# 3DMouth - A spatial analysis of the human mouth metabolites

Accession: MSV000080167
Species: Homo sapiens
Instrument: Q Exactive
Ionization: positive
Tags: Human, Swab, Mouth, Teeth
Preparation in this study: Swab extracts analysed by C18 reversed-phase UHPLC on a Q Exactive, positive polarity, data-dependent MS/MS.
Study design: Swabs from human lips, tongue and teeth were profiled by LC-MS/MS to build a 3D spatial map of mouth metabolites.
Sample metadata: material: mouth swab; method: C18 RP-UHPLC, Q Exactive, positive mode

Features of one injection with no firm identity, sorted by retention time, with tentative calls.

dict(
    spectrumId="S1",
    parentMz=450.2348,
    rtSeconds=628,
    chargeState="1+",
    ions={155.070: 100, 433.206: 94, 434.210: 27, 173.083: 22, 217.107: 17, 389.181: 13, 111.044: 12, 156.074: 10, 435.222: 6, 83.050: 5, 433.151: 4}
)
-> [M+NH4]+ of C20H32O10, probably 1,4,7,14,17,20-hexaoxacyclohexacosane-8,13,21,26-tetrone, O=C1CCCCC(=O)OCCOCCOC(=O)CCCCC(=O)OCCOCCO1. (p = 0.73).
Peak formulas, by exact mass: 433.206: C20H33O10+ (NH3 lost); 389.181: C18H29O9+ (C2H7NO lost); 217.107: C10H17O5+; 173.083: C8H13O4+; 155.070: C8H11O3+; 111.044: C6H7O2+; 83.050: C5H7O+
Structure candidates for C20H32O10 [M+NH4]+, most likely first: 0.73 1,4,7,14,17,20-hexaoxacyclohexacosane-8,13,21,26-tetrone, O=C1CCCCC(=O)OCCOCCOC(=O)CCCCC(=O)OCCOCCO1; 0.27 other

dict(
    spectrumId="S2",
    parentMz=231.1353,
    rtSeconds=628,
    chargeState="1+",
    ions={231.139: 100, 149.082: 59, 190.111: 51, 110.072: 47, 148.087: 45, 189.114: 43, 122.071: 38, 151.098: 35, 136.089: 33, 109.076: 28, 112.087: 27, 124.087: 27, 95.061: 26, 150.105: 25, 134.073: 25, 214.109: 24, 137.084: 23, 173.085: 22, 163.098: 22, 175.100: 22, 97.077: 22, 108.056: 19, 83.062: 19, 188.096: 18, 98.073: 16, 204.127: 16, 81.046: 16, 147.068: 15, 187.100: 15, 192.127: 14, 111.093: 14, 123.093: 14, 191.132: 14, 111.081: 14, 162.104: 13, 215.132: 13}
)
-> Best ion formula, uncertain: C11H15N6+. (p = 0.57).
Peak formulas, by exact mass: 214.109: C11H12N5+ (NH3 lost); 204.127: C10H14N5+ (HCN lost); 192.127: C9H14N5+ (C2HN lost); 191.132: C10H15N4+ (CN2 lost); 190.111: C9H12N5+ (C2H3N lost); 189.114: C10H13N4+ (CH2N2 lost); 188.096: C9H10N5+ (C2H5N lost); 187.100: C10H11N4+ (CH4N2 lost); 175.100: C9H11N4+ (C2H4N2 lost); 173.085: C9H9N4+ (C2H6N2 lost); 163.098: C8H11N4+ (C3H4N2 lost); 162.104: C9H12N3+ (C2H3N3 lost); 151.098: C7H11N4+ (C4H4N2 lost); 150.105: C8H12N3+ (C3H3N3 lost); 149.082: C7H9N4+ (C4H6N2 lost); 148.087: C8H10N3+ (C3H5N3 lost); 147.068: C7H7N4+ (C4H8N2 lost); 137.084: C6H9N4+ (C5H6N2 lost); 136.089: C7H10N3+ (C4H5N3 lost); 134.073: C7H8N3+ (C4H7N3 lost); 124.087: C6H10N3+ (C5H5N3 lost); 123.093: C7H11N2+ (C4H4N4 lost); 122.071: C6H8N3+ (C5H7N3 lost); 112.087: C5H10N3+ (C6H5N3 lost); 111.093: C6H11N2+ (C5H4N4 lost); 110.072: C5H8N3+ (C6H7N3 lost); 109.076: C6H9N2+ (C5H6N4 lost); 108.056: C5H6N3+ (C6H9N3 lost); 98.073: C4H8N3+ (C7H7N3 lost); 97.077: C5H9N2+ (C6H6N4 lost); 95.061: C5H7N2+ (C6H8N4 lost); 83.062: C4H7N2+ (C7H8N4 lost); 81.046: C4H5N2+ (C7H10N4 lost)

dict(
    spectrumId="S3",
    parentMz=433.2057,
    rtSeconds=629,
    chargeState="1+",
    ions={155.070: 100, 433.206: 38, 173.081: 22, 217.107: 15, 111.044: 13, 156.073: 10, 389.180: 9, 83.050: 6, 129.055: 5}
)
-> Tentatively 1,4,7,14,17,20-hexaoxacyclohexacosane-8,13,21,26-tetrone, O=C1CCCCC(=O)OCCOCCOC(=O)CCCCC(=O)OCCOCCO1 (C20H32O10, [M+H]+). (p = 0.67).
Peak formulas, by exact mass: 433.206: precursor; 389.180: C18H29O9+ (C2H4O lost); 217.107: C10H17O5+; 173.081: C8H13O4+; 155.070: C8H11O3+; 129.055: C6H9O3+; 111.044: C6H7O2+; 83.050: C5H7O+
Structure candidates for C20H32O10 [M+H]+, most likely first: 0.67 1,4,7,14,17,20-hexaoxacyclohexacosane-8,13,21,26-tetrone, O=C1CCCCC(=O)OCCOCCOC(=O)CCCCC(=O)OCCOCCO1; 0.33 other

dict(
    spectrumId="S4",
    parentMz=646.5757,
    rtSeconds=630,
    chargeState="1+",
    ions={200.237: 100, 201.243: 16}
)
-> Best ion formula, uncertain: C41H76NO4+. This scan alone may not settle the call. (p = 0.70).
Peak formulas, by exact mass: 200.237: C13H30N+

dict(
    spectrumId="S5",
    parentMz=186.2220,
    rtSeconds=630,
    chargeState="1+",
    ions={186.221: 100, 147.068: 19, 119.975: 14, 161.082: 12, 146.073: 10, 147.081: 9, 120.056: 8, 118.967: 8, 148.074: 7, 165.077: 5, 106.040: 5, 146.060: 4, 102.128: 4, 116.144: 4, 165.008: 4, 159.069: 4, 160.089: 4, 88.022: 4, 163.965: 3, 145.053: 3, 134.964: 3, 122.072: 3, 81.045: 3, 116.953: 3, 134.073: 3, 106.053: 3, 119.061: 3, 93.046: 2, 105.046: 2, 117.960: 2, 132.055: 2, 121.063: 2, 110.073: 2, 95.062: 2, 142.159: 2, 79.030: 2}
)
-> Best ion formula, uncertain: C12H28N+. May be an in-source fragment.

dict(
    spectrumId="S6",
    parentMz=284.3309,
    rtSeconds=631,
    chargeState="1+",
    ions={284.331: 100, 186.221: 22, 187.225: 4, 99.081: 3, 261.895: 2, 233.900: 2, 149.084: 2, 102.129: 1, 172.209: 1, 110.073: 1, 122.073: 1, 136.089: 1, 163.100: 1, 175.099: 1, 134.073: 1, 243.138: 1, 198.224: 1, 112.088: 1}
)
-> Best ion formula, uncertain: C19H42N+. This scan alone may not settle the call. (p = 0.81).
Peak formulas, by exact mass: 284.331: precursor; 198.224: C13H28N+ (C6H14 lost); 186.221: C12H28N+ (C7H14 lost); 172.209: C11H26N+ (C8H16 lost); 102.129: C6H16N+ (C13H26 lost)

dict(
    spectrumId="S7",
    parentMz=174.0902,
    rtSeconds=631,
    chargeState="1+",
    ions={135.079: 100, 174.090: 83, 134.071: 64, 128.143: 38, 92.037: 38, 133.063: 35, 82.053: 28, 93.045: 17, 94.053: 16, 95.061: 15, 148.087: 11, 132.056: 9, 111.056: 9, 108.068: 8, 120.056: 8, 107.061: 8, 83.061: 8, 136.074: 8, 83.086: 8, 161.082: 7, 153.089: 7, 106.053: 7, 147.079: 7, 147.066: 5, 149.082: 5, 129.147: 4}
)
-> Low-mass fragments fit 83.086 C6H11+.

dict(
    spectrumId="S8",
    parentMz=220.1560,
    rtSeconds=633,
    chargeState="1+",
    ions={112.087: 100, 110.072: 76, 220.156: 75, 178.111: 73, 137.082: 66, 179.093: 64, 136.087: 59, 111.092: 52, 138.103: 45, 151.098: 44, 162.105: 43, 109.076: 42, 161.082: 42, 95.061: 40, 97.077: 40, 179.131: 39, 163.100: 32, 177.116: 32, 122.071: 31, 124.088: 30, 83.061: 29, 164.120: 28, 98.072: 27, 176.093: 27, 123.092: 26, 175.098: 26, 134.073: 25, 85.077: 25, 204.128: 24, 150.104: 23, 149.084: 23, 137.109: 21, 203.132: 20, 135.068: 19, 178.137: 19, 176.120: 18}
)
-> Best ion formula, uncertain: C11H18N5+. (p = 0.52).
Peak formulas, by exact mass: 220.156: precursor; 203.132: C11H15N4+ (NH3 lost); 179.131: C9H15N4+ (C2H3N lost); 178.137: C10H16N3+ (CH2N2 lost); 178.111: C8H12N5+ (C3H6 lost); 177.116: C9H13N4+ (C2H5N lost); 176.120: C10H14N3+ (CH4N2 lost); 176.093: C8H10N5+ (C3H8 lost); 175.098: C9H11N4+ (C2H7N lost); 164.120: C9H14N3+ (C2H4N2 lost); 163.100: C8H11N4+ (C3H7N lost); 162.105: C9H12N3+ (C2H6N2 lost); 161.082: C8H9N4+ (C3H9N lost); 151.098: C7H11N4+ (C4H7N lost); 150.104: C8H12N3+ (C3H6N2 lost); 149.084: C7H9N4+ (C4H9N lost); 138.103: C7H12N3+ (C4H6N2 lost); 137.109: C8H13N2+ (C3H5N3 lost); 137.082: C6H9N4+ (C5H9N lost); 136.087: C7H10N3+ (C4H8N2 lost); 135.068: C6H7N4+ (C5H11N lost); 134.073: C7H8N3+ (C4H10N2 lost); 124.088: C6H10N3+ (C5H8N2 lost); 123.092: C7H11N2+ (C4H7N3 lost); 122.071: C6H8N3+ (C5H10N2 lost); 112.087: C5H10N3+ (C6H8N2 lost); 111.092: C6H11N2+ (C5H7N3 lost); 110.072: C5H8N3+ (C6H10N2 lost); 109.076: C6H9N2+ (C5H9N3 lost); 98.072: C4H8N3+ (C7H10N2 lost); 97.077: C5H9N2+ (C6H9N3 lost); 95.061: C5H7N2+ (C6H11N3 lost); 85.077: C4H9N2+ (C7H9N3 lost); 83.061: C4H7N2+ (C7H11N3 lost)
